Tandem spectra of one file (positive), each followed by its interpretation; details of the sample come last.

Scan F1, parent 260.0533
+++ (above 25% of base peak) at m/z 84.0810 [C5H10N+]; 260.0534 [C6H15NO8P+ precursor].
++ (5-25%) at m/z 70.0655 [C4H8N+]; 72.0811 [C4H10N+]; 86.0966 [C5H12N+]; 116.0708 [C5H10NO2+]; 129.1026; 130.0867 [C6H12NO2+]; 132.1023; 147.1132; 216.1232; 242.1027; 243.1703; 244.0669; 244.1182.
+ (below 5%) at m/z 81.0337 [C5H5O+]; 84.0446 [C4H6NO+]; 243.1331.
-> Best ion formula, uncertain: C6H15NO8P+. This scan alone may not settle the call. (p = 0.82). RT 0.3 min.

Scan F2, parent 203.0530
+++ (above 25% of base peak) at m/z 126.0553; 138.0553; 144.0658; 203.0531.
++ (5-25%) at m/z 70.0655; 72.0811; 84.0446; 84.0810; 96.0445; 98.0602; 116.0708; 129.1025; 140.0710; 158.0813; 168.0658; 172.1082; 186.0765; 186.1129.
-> Low-mass fragments fit 138.0553 C7H8NO2+, 126.0553 C6H8NO2+, 98.0602 C5H8NO+, 96.0445 C5H6NO+, 84.0446 C4H6NO+. Commonly read as 84.0446 (glutamate or glutamine fragment), though other structures fit. RT 0.3 min.

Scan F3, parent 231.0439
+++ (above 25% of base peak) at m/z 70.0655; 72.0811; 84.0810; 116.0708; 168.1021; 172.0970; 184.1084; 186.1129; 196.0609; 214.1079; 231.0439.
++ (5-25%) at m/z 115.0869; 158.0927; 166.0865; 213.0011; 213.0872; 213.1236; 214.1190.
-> Low-mass fragments fit 116.0708 C5H10NO2+, 84.0810 C5H10N+, 72.0811 C4H10N+, 70.0655 C4H8N+. Commonly read as 84.0810 (lysine or pipecolate immonium), 70.0655 (proline immonium), though other structures fit. RT 0.3 min.

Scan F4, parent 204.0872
+++ (above 25% of base peak) at m/z 126.0553 [C6H8NO2+ (loss of C2H6O3)]; 138.0553 [C7H8NO2+ (loss of CH6O3)]; 144.0658 [C6H10NO3+ (loss of C2H4O2)].
++ (5-25%) at m/z 60.0449 [C2H6NO+]; 70.0655 [C4H8N+]; 84.0446 [C4H6NO+]; 84.0810 [C5H10N+]; 96.0445 [C5H6NO+]; 98.0602 [C5H8NO+]; 116.0708 [C5H10NO2+ (loss of C3H4O3)]; 130.0866 [C6H12NO2+ (loss of C2H2O3)]; 139.0586; 140.0710 [C7H10NO2+ (loss of CH2O2 + H2O)]; 158.0813 [C7H12NO3+ (loss of CH2O2)]; 168.0658 [C8H10NO3+ (loss of 2 H2O)]; 186.0765 [C8H12NO4+ (loss of H2O)]; 186.1129; 204.0872 [C8H14NO5+ precursor].
-> [M+H-H2O]+ of C8H15NO6; probably N-acetylglucosamine, CC(=O)NC1C(O)OC(CO)C(O)C1O or a near isomer. Class: Organooxygen compounds. (p = 0.76). RT 0.3 min.
Candidates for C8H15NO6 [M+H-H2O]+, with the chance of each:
N-acetylglucosamine, CC(=O)NC1C(O)OC(CO)C(O)C1O (0.44)
N-Acetyl-D-Mannosamine, CC(=O)NC(C=O)C(O)C(O)C(O)CO (0.05)
CC(=O)NC1C(O)C(O)OC(CO)C1O (0.04)
none of these (0.47)

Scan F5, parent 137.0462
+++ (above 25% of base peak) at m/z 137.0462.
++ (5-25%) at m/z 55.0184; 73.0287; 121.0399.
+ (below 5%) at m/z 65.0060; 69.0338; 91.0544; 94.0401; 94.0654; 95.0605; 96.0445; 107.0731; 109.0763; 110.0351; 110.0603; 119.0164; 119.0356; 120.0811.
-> Composition C5H5N4O+; not identified further. RT 0.3 min.

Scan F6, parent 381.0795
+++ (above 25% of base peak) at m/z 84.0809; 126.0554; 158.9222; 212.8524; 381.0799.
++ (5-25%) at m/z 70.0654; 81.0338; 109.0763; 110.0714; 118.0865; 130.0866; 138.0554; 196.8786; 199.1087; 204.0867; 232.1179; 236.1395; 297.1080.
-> Low-mass fragments fit 138.0554 C7H8NO2+, 130.0866 C6H12NO2+, 126.0554 C6H8NO2+, 118.0865 C5H12NO2+, 110.0714 C5H8N3+, 109.0763 C6H9N2+, 84.0809 C5H10N+, 81.0338 C5H5O+, 70.0654 C4H8N+. Commonly read as 110.0714 (histidine immonium), 84.0809 (lysine or pipecolate immonium), 70.0654 (proline immonium), though other structures fit. RT 0.3 min.

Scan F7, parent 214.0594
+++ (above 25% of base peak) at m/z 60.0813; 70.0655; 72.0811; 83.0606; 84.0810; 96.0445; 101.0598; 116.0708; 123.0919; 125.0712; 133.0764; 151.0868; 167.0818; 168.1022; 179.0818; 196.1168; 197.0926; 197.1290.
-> Best ion formula, uncertain: C6H13KN3O3+. This scan alone may not settle the call. RT 0.3 min.

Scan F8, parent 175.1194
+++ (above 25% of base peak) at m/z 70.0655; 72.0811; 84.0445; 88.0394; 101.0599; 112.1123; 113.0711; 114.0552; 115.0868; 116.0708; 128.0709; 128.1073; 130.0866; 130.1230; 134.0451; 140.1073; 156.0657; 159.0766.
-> Composition C6H15N4O2+; not identified further. RT 0.3 min.

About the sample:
Organism or sample type: Homo sapiens
Acquired on: Q Exactive
Study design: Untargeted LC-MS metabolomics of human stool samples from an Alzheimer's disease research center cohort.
Sample: material: stool
Dataset: U19 Stanford ADRC Samples
MassIVE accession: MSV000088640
